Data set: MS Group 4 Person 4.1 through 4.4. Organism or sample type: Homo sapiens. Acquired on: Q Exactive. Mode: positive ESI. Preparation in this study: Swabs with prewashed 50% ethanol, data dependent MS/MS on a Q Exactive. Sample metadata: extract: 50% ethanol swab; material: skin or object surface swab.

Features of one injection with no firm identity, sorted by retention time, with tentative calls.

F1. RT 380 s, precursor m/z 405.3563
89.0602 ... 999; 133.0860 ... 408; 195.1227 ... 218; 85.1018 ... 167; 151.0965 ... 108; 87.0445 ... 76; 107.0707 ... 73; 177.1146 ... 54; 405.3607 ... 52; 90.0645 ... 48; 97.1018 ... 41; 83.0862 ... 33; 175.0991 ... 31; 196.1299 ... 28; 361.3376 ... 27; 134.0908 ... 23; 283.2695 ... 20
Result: Tentatively 2-[2-[2-(2-pentadecoxyethoxy)ethoxy]ethoxy]ethanol, CCCCCCCCCCCCCCCOCCOCCOCCOCCO or a related isomer (C23H48O5, [M+H]+). Likely class: Organooxygen compounds.
Chance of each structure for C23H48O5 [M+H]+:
  2-[2-[2-(2-pentadecoxyethoxy)ethoxy]ethoxy]ethanol, CCCCCCCCCCCCCCCOCCOCCOCCOCCO: 0.70
  something else: 0.30
Peaks:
  m/z 405.3607 C23H49O5+ precursor
  m/z 195.1227 C8H19O5+
  m/z 151.0965 C6H15O4+
  m/z 107.0707 C4H11O3+
  m/z 97.1018 C7H13+
  m/z 87.0445 C4H7O2+
  m/z 85.1018 C6H13+

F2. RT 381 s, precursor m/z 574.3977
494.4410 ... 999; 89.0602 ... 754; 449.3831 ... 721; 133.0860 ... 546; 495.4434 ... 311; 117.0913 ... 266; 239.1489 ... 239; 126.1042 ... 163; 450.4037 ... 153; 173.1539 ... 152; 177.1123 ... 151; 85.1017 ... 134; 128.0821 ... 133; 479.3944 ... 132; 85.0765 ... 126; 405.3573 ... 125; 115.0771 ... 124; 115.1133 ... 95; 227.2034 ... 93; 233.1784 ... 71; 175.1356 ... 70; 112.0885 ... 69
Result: Mass differences fit SO3 to 494.4410. By mass alone: 89.0602 C4H9O2+, 85.1017 C6H13+, 85.0765 C4H9N2+.

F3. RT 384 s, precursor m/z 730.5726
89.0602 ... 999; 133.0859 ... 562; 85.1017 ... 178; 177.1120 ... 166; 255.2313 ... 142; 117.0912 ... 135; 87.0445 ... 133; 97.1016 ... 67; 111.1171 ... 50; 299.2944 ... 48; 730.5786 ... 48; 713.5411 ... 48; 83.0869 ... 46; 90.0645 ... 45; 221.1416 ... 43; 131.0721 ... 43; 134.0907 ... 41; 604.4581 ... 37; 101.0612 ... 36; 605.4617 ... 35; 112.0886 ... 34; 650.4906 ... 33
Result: Tentatively CCCCCCCCCCCCCCCOCCOCCOCCOCCOCCOCCOCCOCCOCCOCCOCCO or a related isomer (C37H76O12, [M+NH4]+).
Chance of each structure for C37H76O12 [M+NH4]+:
  CCCCCCCCCCCCCCCOCCOCCOCCOCCOCCOCCOCCOCCOCCOCCOCCO: 0.41
  something else: 0.59
Peaks:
  m/z 713.5411 C37H77O12+ (NH3 lost)
  m/z 299.2944 C19H39O2+
  m/z 255.2313 C16H31O2+
  m/z 117.0912 C6H13O2+
  m/z 111.1171 C8H15+
  m/z 97.1016 C7H13+
  m/z 89.0602 C4H9O2+
  m/z 87.0445 C4H7O2+
  m/z 85.1017 C6H13+

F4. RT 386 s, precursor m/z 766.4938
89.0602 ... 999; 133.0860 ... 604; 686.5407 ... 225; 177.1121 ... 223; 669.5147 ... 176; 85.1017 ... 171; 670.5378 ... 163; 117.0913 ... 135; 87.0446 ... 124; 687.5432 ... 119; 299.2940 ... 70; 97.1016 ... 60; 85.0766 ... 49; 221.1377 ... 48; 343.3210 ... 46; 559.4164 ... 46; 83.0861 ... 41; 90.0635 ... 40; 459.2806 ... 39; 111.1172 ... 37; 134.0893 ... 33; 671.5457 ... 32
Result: Mass differences fit SO3 to 686.5407. By mass alone: 97.1016 C7H13+, 89.0602 C4H9O2+, 87.0446 C4H7O2+, 85.1017 C6H13+.

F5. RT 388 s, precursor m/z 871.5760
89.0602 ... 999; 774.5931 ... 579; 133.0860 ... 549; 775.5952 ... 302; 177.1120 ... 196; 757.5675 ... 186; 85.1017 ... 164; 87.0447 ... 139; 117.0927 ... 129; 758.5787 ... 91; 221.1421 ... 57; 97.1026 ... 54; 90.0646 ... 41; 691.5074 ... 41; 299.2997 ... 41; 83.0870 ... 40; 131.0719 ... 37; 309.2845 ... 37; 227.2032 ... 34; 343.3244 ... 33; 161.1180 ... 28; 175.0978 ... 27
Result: By mass alone: 89.0602 C4H9O2+, 87.0447 C4H7O2+, 85.1017 C6H13+.

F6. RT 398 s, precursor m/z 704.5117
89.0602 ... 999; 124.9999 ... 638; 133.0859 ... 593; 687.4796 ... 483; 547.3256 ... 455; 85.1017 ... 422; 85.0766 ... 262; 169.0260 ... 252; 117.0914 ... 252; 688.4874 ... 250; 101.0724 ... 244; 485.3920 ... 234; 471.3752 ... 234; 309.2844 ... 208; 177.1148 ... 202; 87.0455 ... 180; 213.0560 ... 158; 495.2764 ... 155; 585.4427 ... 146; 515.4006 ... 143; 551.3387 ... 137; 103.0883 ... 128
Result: Ion formula probably C34H74NO13+. The call may need more than this one scan.

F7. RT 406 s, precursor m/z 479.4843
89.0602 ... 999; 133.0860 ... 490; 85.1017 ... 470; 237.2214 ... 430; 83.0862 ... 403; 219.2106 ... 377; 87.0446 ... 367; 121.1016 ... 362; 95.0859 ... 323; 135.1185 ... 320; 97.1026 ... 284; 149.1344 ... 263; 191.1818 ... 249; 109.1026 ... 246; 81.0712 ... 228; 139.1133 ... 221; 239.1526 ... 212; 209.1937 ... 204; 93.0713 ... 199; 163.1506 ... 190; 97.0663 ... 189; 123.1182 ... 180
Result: By mass alone: 121.1016 C9H13+, 95.0859 C7H11+, 89.0602 C4H9O2+, 87.0446 C4H7O2+, 85.1017 C6H13+, 83.0862 C6H11+.

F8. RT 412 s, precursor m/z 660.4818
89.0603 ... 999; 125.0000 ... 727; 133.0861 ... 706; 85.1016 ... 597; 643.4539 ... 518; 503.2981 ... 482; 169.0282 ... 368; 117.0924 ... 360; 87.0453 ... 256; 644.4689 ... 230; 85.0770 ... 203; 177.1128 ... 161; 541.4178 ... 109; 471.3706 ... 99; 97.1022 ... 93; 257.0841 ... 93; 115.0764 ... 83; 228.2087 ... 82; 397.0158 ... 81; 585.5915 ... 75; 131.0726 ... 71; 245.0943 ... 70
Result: Likely formula C32H67O10P ([M+NH4]+, ion C32H71NO10P+).
Chance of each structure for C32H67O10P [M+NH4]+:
  bis[2-[2-(2-decoxyethoxy)ethoxy]ethyl] hydrogen phosphate, CCCCCCCCCCOCCOCCOCCOP(=O)(O)OCCOCCOCCOCCCCCCCCCC: 0.38
  something else: 0.62
Peaks:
  m/z 643.4539 C32H68O10P+ (NH3 lost)
  m/z 503.2981 C22H48O10P+
  m/z 245.0943 C11H18O4P+
  m/z 125.0000 C2H6O4P+
  m/z 115.0764 C6H11O2+
  m/z 97.1022 C7H13+
  m/z 89.0603 C4H9O2+
  m/z 85.1016 C6H13+

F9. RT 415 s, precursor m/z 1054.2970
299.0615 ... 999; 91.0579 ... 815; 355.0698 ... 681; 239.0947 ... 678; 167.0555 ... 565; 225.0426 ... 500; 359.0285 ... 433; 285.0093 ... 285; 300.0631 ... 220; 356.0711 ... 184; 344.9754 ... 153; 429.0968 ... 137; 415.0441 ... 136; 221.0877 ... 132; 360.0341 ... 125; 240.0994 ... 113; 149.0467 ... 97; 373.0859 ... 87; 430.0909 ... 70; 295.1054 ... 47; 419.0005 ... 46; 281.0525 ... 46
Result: Likely siloxane background ion.

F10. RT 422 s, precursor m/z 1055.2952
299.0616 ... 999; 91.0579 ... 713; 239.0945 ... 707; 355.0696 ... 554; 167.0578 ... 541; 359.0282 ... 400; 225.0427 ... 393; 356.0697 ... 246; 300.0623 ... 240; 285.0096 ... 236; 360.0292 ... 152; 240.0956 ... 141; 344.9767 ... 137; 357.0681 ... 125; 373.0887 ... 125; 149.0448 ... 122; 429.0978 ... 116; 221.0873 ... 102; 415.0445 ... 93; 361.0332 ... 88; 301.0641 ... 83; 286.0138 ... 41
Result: Likely siloxane background ion.

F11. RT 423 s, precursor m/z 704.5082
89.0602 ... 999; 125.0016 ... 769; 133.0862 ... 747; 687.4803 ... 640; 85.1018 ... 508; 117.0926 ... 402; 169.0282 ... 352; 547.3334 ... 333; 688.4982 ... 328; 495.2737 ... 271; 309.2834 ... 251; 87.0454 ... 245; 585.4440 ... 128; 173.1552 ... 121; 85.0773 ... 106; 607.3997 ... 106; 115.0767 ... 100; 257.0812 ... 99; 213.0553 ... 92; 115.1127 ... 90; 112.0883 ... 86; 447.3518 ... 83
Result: Mass differences fit NH3 to 687.4803. By mass alone: 115.1127 C7H15O+, 89.0602 C4H9O2+, 85.1018 C6H13+.

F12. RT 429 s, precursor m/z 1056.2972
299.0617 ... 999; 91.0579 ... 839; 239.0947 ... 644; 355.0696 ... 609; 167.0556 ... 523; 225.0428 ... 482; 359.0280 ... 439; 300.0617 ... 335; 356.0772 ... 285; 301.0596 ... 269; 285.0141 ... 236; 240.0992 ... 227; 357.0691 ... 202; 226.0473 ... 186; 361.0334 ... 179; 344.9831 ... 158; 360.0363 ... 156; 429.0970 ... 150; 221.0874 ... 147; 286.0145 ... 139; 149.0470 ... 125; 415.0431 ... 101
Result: Likely siloxane background ion.

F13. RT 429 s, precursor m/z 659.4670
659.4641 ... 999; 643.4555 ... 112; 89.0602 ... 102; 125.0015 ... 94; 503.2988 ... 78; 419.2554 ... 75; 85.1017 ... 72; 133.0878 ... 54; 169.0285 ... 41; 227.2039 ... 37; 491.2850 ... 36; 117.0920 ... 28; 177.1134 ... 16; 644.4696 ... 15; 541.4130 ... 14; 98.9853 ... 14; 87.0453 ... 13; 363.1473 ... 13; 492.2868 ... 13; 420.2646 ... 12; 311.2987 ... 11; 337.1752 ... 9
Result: By mass alone: 117.0920 C6H13O2+, 89.0602 C4H9O2+, 87.0453 C4H7O2+, 85.1017 C6H13+.

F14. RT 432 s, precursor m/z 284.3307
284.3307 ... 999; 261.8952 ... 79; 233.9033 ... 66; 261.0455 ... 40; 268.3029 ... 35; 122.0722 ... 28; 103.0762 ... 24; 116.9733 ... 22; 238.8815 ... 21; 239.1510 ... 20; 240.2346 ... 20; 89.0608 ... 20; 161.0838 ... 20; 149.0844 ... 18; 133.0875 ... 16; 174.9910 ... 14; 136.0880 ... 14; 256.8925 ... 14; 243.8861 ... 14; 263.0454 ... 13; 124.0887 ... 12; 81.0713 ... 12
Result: Ion formula probably C19H42N+. A better scan would help confirm this.

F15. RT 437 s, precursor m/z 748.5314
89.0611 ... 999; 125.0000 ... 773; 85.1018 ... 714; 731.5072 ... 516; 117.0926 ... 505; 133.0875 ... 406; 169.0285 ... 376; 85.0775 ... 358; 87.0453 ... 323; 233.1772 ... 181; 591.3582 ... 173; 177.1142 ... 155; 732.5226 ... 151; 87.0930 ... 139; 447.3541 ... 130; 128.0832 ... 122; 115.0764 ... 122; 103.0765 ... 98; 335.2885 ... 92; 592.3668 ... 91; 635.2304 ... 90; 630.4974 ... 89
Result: Ion formula probably C36H79NO12P+.
Chance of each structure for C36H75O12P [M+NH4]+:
  CCCCCCCCCCOCCOCCOCCOCCOP(=O)(O)OCCOCCOCCOCCOCCCCCCCCCC: 0.44
  something else: 0.56
Peaks:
  m/z 731.5072 C36H76O12P+ (NH3 lost)
  m/z 630.4974 C35H68NO8+
  m/z 233.1772 C15H23NO+•
  m/z 125.0000 C2H6O4P+
  m/z 115.0764 C6H11O2+
  m/z 103.0765 C5H11O2+
  m/z 85.1018 C6H13+

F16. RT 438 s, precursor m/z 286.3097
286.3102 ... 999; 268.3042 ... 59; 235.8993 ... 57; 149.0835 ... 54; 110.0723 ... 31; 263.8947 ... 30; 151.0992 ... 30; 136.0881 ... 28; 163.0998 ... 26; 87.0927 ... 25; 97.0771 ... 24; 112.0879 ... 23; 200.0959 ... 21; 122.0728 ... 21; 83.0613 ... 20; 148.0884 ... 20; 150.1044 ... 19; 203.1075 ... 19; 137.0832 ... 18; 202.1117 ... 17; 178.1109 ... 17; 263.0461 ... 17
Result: Ion formula probably C18H40NO+. A better scan would help confirm this.

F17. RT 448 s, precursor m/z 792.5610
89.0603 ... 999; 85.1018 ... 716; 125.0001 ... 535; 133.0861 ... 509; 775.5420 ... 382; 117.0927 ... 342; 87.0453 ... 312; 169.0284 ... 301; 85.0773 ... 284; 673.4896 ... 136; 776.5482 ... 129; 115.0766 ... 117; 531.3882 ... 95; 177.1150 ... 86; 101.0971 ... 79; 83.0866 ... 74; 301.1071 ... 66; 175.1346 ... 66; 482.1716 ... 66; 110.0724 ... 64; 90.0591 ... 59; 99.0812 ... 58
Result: By mass alone: 115.0766 C6H11O2+, 101.0971 C6H13O+, 99.0812 C6H11O+, 89.0603 C4H9O2+, 85.1018 C6H13+, 83.0866 C6H11+.

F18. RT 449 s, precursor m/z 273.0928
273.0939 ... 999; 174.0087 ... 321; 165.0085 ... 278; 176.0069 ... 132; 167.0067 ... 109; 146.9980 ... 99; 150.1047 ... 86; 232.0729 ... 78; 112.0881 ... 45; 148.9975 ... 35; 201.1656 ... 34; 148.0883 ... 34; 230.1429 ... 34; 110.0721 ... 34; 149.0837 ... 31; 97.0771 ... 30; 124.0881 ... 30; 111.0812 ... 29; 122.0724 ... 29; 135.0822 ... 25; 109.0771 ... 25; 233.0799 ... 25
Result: By mass alone: 111.0812 C7H11O+, 109.0771 C6H9N2+, 97.0771 C5H9N2+.

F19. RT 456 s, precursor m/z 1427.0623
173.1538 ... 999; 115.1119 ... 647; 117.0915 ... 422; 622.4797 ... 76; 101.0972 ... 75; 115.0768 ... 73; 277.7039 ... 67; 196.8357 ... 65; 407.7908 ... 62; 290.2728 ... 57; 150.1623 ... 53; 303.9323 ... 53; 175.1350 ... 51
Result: By mass alone: 117.0915 C6H13O2+, 101.0972 C6H13O+.

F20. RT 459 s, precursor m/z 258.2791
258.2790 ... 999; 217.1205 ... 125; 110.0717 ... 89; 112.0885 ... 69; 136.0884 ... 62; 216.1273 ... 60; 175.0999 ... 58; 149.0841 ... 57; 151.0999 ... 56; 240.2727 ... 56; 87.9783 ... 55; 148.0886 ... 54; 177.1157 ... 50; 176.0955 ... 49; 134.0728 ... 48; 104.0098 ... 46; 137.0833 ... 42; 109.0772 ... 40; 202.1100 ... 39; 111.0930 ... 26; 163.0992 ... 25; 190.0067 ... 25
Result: Ion formula probably C16H36NO+. A better scan would help confirm this.

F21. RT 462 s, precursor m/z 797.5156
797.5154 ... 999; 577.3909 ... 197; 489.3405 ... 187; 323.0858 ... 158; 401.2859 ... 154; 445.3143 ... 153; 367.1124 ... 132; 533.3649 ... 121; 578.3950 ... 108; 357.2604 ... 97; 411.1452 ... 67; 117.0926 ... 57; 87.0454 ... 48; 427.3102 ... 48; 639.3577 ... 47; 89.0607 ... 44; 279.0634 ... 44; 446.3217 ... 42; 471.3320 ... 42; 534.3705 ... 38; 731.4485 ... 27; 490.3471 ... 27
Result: By mass alone: 89.0607 C4H9O2+.

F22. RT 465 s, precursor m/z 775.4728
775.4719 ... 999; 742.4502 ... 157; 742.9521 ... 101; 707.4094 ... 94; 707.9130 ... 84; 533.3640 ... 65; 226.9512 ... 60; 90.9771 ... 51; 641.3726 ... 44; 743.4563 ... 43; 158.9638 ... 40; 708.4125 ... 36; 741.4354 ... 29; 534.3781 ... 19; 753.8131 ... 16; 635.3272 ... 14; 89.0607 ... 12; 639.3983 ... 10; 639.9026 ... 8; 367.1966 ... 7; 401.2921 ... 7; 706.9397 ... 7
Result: Mass differences fit C5H8 to 707.4094. By mass alone: 89.0607 C4H9O2+.
